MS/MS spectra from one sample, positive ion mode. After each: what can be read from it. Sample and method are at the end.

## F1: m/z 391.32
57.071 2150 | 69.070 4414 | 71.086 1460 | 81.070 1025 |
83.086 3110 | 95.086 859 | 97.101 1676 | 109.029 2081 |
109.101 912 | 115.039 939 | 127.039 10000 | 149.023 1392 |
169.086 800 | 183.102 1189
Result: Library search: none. No confident formula. Fragments with one fitting formula: 97.101 C7H13+, 83.086 C6H11+, 71.086 C5H11+, 69.070 C5H9+, 57.071 C4H9+. RT = 422 s

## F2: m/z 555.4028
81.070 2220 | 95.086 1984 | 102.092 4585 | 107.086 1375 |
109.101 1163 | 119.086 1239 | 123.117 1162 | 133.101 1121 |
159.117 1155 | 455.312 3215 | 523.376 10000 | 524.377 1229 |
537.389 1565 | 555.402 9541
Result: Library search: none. No confident formula. Fragments with one fitting formula: 81.070 C6H9+. RT = 425 s

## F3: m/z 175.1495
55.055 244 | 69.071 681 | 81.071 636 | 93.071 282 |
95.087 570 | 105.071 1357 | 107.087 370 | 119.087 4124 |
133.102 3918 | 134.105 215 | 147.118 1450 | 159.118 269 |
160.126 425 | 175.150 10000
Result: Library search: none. No confident formula. Fragments with one fitting formula: 107.087 C8H11+, 95.087 C7H11+, 93.071 C7H9+, 81.071 C6H9+, 69.071 C5H9+. RT = 420 s

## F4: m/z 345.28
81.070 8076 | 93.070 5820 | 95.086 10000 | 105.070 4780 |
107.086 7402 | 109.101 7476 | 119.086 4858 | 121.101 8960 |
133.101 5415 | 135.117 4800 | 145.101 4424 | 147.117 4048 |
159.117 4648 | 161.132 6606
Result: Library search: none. No confident formula. Fragments with one fitting formula: 81.070 C6H9+. RT = 412 s

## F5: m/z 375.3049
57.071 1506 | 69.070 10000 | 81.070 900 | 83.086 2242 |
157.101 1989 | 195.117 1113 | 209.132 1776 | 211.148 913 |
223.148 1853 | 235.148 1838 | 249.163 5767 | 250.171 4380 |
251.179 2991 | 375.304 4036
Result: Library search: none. No confident formula. Fragments with one fitting formula: 83.086 C6H11+, 81.070 C6H9+, 69.070 C5H9+, 57.071 C4H9+. RT = 430 s

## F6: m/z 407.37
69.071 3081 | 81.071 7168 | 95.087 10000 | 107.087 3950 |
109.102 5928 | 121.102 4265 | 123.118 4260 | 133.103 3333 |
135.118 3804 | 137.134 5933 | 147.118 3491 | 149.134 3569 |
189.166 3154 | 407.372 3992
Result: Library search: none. No confident formula. Fragments with one fitting formula: 137.134 C10H17+, 109.102 C8H13+, 107.087 C8H11+, 95.087 C7H11+, 81.071 C6H9+. RT = 416 s

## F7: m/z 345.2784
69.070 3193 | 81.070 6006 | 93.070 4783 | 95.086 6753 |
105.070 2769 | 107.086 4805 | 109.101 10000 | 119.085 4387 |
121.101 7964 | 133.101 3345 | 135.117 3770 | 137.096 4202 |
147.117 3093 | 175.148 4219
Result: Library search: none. No confident formula. Fragments with one fitting formula: 69.070 C5H9+. RT = 432 s

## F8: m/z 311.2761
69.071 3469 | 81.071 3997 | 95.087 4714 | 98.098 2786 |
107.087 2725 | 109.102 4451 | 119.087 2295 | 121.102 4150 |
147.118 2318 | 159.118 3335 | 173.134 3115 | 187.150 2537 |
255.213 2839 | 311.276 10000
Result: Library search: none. No confident formula. Fragments with one fitting formula: 109.102 C8H13+, 98.098 C6H12N+, 95.087 C7H11+, 81.071 C6H9+, 69.071 C5H9+. RT = 418 s

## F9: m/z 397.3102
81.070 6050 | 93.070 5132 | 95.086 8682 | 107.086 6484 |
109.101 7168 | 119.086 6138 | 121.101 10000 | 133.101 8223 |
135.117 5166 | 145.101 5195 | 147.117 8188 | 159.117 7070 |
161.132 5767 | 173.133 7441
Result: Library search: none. No confident formula. Fragments with one fitting formula: 81.070 C6H9+. RT = 423 s

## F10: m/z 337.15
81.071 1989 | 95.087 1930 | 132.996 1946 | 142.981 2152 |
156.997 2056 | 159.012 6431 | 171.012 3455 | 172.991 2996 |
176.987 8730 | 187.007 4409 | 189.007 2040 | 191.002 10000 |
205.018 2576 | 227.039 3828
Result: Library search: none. No confident formula. Fragments with one fitting formula: 95.087 C7H11+, 81.071 C6H9+. RT = 415 s

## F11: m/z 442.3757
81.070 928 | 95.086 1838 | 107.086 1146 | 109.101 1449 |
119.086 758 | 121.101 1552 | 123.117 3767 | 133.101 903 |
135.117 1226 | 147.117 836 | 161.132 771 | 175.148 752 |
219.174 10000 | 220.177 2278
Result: The ion is C30H49O2+. What was isolated is the M+1 isotope of that ion. Estimated probability 0.91. RT = 421 s

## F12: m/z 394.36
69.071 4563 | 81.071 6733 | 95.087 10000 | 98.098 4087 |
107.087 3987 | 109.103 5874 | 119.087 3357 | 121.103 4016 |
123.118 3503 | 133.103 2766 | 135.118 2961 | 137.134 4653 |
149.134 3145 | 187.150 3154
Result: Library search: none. No confident formula. Fragments with one fitting formula: 137.134 C10H17+, 109.103 C8H13+, 95.087 C7H11+, 81.071 C6H9+, 69.071 C5H9+. RT = 429 s

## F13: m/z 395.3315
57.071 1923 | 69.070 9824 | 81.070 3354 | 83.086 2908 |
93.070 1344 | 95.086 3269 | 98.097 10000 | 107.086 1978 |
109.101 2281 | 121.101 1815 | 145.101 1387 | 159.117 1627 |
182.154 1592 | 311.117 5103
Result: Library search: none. No confident formula. Fragments with one fitting formula: 98.097 C6H12N+, 83.086 C6H11+, 69.070 C5H9+, 57.071 C4H9+. RT = 427 s

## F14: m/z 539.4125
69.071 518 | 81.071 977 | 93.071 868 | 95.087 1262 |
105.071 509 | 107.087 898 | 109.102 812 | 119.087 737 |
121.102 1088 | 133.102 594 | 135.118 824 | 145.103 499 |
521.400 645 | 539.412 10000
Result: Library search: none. No confident formula. Fragments with one fitting formula: 109.102 C8H13+, 107.087 C8H11+, 95.087 C7H11+, 93.071 C7H9+, 81.071 C6H9+. RT = 425 s

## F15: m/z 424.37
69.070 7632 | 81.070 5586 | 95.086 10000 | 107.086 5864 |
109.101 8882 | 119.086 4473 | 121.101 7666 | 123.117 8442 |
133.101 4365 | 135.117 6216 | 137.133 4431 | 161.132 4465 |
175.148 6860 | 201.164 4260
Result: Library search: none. No confident formula. Fragments with one fitting formula: 81.070 C6H9+, 69.070 C5H9+. RT = 422 s

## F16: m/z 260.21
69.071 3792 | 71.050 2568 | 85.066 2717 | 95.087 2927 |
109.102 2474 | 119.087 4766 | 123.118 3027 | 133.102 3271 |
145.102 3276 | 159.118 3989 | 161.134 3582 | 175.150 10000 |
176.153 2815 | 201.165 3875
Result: Tentative composition C18H27O+. What was isolated is the M+1 isotope of that ion. Estimated probability 0.78. RT = 419 s

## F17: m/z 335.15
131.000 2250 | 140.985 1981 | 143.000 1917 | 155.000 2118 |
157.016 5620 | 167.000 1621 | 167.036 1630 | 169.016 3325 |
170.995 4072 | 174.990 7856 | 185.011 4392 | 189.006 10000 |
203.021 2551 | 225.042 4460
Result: Reads as nickel adduct ion (NiC16H27N3O+). Estimated probability 0.84. RT = 414 s

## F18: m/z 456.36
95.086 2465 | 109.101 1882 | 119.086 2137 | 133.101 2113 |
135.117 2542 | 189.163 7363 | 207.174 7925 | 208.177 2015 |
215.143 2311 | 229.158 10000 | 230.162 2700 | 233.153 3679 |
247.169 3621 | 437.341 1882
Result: Tentative composition C30H47O3+. What was isolated is the M+1 isotope of that ion. Estimated probability 0.80. RT = 412 s

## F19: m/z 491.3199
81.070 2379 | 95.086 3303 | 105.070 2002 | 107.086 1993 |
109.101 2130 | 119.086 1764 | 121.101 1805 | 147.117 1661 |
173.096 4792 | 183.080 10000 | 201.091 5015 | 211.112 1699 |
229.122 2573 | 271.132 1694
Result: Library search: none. No confident formula. Fragments with one fitting formula: 81.070 C6H9+. RT = 420 s

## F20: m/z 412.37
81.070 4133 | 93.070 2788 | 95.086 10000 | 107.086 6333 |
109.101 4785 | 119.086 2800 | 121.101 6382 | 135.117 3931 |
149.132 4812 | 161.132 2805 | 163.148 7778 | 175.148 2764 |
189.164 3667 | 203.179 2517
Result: Likely formula C29H46O ([M+H]+, ion C29H47O+). Class: Steroids and steroid derivatives. What was isolated is the M+1 isotope of that ion. Estimated probability 0.79. RT = 420 s

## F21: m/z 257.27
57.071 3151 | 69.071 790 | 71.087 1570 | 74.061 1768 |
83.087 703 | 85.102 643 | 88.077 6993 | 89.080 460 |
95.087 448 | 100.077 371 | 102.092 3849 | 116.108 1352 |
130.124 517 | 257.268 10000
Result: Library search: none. No confident formula. Fragments with one fitting formula: 57.071 C4H9+. RT = 428 s

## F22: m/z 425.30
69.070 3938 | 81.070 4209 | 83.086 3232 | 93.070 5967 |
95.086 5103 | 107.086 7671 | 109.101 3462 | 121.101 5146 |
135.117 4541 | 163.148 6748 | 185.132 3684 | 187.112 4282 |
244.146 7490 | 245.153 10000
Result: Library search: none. No confident formula. Fragments with one fitting formula: 83.086 C6H11+, 69.070 C5H9+. RT = 431 s

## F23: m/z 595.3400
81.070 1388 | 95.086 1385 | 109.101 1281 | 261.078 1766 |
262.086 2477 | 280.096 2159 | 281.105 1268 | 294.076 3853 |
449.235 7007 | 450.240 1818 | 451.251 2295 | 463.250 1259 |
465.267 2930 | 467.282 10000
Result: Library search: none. No confident formula. Fragments with one fitting formula: 81.070 C6H9+. RT = 421 s

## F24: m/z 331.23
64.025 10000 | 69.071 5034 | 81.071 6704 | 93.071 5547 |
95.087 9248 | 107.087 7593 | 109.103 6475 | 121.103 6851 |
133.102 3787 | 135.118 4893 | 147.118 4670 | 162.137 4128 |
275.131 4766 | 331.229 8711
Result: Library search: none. No confident formula. Fragments with one fitting formula: 109.103 C8H13+, 107.087 C8H11+, 95.087 C7H11+, 93.071 C7H9+, 81.071 C6H9+. RT = 412 s

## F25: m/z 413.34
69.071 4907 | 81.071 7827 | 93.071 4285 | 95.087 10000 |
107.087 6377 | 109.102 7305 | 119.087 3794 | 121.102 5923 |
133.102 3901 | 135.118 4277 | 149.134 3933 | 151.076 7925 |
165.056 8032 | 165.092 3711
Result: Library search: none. No confident formula. Fragments with one fitting formula: 109.102 C8H13+, 107.087 C8H11+, 95.087 C7H11+, 81.071 C6H9+, 69.071 C5H9+. RT = 426 s

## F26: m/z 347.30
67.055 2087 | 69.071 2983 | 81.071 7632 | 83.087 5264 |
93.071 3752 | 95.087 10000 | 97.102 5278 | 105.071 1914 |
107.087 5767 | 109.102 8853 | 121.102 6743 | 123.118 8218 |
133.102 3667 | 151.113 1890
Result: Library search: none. No confident formula. Fragments with one fitting formula: 109.102 C8H13+, 107.087 C8H11+, 97.102 C7H13+, 95.087 C7H11+, 81.071 C6H9+. RT = 417 s

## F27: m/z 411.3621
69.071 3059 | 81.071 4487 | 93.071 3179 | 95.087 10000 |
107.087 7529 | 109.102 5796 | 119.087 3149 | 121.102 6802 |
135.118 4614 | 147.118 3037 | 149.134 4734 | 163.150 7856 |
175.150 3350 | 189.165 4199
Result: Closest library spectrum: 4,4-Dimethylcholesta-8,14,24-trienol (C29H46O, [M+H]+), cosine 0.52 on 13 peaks; too weak to name it. No confident formula. Fragments with one fitting formula: 163.150 C12H19+, 149.134 C11H17+, 109.102 C8H13+, 107.087 C8H11+, 95.087 C7H11+. RT = 425 s

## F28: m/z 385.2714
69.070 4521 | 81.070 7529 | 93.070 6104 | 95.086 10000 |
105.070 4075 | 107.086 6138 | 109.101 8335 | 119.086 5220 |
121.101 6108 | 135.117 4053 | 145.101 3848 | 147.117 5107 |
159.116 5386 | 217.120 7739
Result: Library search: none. No confident formula. Fragments with one fitting formula: 81.070 C6H9+, 69.070 C5H9+. RT = 422 s

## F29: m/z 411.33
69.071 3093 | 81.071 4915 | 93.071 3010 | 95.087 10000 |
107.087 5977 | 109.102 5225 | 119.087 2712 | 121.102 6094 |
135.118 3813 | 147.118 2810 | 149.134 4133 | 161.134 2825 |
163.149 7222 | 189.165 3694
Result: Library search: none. No confident formula. Fragments with one fitting formula: 163.149 C12H19+, 109.102 C8H13+, 107.087 C8H11+, 95.087 C7H11+, 81.071 C6H9+. RT = 426 s

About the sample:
Organism or sample type: Euphorbiaceae
Acquired on: Q-Exactive Plus
Preparation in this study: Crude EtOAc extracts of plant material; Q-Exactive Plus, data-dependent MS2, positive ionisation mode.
Extract: ethyl acetate
Material: plant crude extract
Setting: New Caledonia
Method: Q-Exactive Plus, ddMS2, positive mode
Title: New Caledonian Euphorbiaceae part1
Tags: euphorbiaceae, new-caledonia
